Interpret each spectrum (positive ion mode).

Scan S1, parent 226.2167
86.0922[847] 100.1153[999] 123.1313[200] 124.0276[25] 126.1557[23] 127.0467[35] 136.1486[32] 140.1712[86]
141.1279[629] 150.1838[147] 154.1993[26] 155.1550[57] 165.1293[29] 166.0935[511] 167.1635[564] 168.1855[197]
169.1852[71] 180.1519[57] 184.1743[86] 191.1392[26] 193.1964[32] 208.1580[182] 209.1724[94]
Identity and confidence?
Best ion formula, uncertain: C14H28NO+. It comes off at 28.0 min.

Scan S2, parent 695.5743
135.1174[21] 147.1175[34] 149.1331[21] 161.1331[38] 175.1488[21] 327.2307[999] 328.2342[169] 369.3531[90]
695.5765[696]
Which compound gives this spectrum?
Probably CE 20:4, C47H76O2, as [M+Na]+. Estimated probability 0.79. It comes off at 28.0 min.
Fragment ions: 369.3531 = C27H45+ | 695.5765 = C47H76NaO2+ precursor

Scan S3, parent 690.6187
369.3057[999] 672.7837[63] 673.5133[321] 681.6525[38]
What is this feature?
Best ion formula, uncertain: C47H80NO2+. A better scan would help confirm this. It comes off at 28.0 min.

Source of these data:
Organism: Homo sapiens
Instrument: LTQ Velos ETD
Clinical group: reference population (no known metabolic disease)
Method: lipidomics LC-MS/MS positive mode
Material: cerebrospinal fluid
Project: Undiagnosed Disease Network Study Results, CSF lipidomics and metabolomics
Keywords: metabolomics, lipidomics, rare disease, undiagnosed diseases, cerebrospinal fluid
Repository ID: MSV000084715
